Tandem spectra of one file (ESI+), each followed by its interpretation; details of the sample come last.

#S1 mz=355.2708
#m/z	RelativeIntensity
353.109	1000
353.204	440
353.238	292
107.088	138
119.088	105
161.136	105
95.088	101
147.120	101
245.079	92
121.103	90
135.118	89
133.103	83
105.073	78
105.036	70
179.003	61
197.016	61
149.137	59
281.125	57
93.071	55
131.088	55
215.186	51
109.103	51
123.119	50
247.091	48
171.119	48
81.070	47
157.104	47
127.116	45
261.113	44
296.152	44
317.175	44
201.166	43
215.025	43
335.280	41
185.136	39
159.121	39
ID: By mass alone: 135.118 C10H15+, 121.103 C9H13+, 93.071 C7H9+. Formula: undetermined. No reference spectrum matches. Observed at 5.2 min.

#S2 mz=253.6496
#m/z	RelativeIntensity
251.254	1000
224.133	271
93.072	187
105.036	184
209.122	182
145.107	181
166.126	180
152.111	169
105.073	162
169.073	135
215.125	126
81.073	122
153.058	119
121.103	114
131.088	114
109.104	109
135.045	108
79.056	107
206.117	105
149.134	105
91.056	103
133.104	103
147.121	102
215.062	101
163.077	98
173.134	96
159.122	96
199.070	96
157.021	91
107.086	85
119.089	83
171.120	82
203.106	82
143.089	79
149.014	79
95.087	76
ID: Formula: undetermined. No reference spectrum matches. Observed at 5.4 min.

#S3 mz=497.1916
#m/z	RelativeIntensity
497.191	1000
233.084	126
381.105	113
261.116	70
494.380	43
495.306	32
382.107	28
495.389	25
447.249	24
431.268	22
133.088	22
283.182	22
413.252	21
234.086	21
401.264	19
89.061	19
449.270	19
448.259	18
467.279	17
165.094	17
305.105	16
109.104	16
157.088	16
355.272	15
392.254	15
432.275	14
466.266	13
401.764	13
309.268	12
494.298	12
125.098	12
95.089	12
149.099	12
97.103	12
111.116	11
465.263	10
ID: By mass alone: 125.098 C8H13O+, 111.116 C8H15+, 97.103 C7H13+, 89.061 C4H9O2+. Formula: undetermined. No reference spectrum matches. Observed at 5.6 min.

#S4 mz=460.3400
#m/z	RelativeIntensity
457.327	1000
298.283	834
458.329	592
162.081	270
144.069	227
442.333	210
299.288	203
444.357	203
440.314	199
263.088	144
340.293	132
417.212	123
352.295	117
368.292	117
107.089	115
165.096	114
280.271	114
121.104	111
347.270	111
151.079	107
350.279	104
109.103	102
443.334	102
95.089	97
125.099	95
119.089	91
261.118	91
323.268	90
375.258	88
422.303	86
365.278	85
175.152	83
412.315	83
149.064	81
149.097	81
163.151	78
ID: Neutral losses: H2O to 442.333, C6H10O5 to 298.283. By mass alone: 109.103 C8H13+. Formula: undetermined. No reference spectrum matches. Observed at 5.8 min.

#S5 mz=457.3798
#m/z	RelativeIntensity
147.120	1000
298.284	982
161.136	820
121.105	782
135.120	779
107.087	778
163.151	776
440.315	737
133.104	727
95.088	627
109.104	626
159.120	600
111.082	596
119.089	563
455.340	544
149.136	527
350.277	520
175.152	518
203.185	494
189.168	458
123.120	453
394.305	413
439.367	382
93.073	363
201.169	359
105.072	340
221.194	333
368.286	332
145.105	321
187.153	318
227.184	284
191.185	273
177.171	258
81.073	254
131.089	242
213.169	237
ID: Neutral losses: H2O to 439.367. By mass alone: 111.082 C7H11O+, 107.087 C8H11+. Formula: undetermined. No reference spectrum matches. Observed at 5.9 min.

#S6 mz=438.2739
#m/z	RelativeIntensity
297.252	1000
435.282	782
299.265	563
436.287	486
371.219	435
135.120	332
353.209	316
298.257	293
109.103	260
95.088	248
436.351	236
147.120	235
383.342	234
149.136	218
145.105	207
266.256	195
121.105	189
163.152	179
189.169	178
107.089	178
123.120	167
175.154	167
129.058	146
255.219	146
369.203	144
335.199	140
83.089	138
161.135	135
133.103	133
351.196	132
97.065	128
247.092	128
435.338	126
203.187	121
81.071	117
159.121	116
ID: Neutral losses: C2H8NO4P to 297.252. By mass alone: 109.103 C8H13+, 81.071 C6H9+. Formula: undetermined. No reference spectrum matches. Observed at 5.9 min.

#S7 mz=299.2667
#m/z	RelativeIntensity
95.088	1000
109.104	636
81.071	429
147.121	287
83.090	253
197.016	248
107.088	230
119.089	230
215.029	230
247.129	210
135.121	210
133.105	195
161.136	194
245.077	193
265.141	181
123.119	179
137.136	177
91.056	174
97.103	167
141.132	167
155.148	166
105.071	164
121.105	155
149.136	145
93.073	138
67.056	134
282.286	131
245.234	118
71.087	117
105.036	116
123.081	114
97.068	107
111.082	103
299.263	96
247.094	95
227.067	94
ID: Neutral losses: 3 H2O to 245.234. By mass alone: 97.103 C7H13+, 81.071 C6H9+, 71.087 C5H11+. Formula: undetermined. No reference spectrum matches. Observed at 6.1 min.

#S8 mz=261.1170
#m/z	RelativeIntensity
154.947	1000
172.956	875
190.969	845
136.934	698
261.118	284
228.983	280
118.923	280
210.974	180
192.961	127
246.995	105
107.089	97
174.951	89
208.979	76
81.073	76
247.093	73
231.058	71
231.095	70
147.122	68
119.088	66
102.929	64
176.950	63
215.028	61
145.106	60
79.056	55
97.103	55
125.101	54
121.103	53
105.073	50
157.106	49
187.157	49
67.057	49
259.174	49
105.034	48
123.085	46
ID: By mass alone: 121.103 C9H13+, 97.103 C7H13+, 79.056 C6H7+. Formula: undetermined. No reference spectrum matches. Observed at 6.1 min.

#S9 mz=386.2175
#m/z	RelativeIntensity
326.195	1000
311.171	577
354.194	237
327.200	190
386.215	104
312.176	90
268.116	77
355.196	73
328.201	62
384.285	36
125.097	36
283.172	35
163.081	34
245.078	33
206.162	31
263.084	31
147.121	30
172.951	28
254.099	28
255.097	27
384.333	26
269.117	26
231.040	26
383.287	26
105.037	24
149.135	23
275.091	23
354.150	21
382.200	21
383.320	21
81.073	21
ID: Neutral losses: CH4O to 354.194, C2H4O2 to 326.195. Formula: undetermined. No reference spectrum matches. Observed at 6.3 min.

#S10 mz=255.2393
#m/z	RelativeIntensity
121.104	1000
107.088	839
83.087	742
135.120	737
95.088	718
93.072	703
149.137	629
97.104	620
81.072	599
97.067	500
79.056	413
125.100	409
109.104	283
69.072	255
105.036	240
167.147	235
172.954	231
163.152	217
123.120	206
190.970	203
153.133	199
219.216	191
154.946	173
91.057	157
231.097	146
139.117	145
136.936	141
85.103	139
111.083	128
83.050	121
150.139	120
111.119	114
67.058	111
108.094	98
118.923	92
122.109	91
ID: Neutral losses: 2 H2O to 219.216. Formula: undetermined. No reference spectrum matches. Observed at 6.4 min.

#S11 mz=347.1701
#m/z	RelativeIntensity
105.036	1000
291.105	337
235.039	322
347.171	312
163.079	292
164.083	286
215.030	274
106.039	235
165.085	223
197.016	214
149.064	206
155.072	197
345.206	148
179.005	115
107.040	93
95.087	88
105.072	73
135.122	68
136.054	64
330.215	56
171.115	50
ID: Neutral losses: C4H8 to 291.105. By mass alone: 95.087 C7H11+. Formula: undetermined. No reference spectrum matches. Observed at 6.5 min.

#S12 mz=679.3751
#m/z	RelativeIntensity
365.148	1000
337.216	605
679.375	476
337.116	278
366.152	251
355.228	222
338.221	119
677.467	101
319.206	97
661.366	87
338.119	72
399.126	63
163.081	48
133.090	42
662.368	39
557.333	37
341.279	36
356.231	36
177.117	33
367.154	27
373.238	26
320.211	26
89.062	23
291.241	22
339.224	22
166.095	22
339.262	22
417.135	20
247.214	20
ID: Tentative formulas, best first: C42H51N2O6+, score 0.17. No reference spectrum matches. Observed at 6.8 min.

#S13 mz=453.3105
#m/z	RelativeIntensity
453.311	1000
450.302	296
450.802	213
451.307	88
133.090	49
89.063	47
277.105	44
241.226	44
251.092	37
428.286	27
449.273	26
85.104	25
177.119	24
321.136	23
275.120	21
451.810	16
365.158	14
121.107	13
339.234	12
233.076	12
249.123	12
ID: Ion formula probably C22H45O9+. This spectrum alone may not be enough to confirm it. Observed at 7.1 min.

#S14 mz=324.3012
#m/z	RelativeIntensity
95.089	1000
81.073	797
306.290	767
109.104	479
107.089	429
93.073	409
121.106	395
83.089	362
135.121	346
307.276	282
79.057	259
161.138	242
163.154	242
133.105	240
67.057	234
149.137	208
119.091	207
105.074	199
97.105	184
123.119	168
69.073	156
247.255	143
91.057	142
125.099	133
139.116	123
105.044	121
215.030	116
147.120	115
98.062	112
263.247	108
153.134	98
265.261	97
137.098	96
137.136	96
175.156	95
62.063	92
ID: Neutral losses: NH3 to 307.276, H2O to 306.290. By mass alone: 137.098 C9H13O+. Formula: undetermined. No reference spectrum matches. Observed at 7.2 min.

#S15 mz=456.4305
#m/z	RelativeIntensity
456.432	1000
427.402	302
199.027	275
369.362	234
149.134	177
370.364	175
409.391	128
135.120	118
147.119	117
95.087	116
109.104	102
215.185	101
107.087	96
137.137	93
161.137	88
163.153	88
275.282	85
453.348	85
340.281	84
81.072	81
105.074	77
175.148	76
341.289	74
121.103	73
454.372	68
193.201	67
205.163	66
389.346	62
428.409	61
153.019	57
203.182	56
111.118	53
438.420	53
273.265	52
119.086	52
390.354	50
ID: Neutral losses: H2O to 438.420. By mass alone: 149.134 C11H17+, 121.103 C9H13+, 111.118 C8H15+, 107.087 C8H11+, 95.087 C7H11+. Formula: undetermined. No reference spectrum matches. Observed at 8.2 min.

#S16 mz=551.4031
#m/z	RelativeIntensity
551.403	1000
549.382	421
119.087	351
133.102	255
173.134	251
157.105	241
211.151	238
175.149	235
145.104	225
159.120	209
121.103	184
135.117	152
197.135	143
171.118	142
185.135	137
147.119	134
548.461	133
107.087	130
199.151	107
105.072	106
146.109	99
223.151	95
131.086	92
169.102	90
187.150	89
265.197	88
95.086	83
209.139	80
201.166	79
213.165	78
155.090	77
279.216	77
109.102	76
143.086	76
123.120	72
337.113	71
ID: By mass alone: 109.102 C8H13+, 107.087 C8H11+, 95.086 C7H11+. Formula: undetermined. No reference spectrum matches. Observed at 9.1 min.

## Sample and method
Source: Homo sapiens
MS platform: impact
Material: Urine
Method: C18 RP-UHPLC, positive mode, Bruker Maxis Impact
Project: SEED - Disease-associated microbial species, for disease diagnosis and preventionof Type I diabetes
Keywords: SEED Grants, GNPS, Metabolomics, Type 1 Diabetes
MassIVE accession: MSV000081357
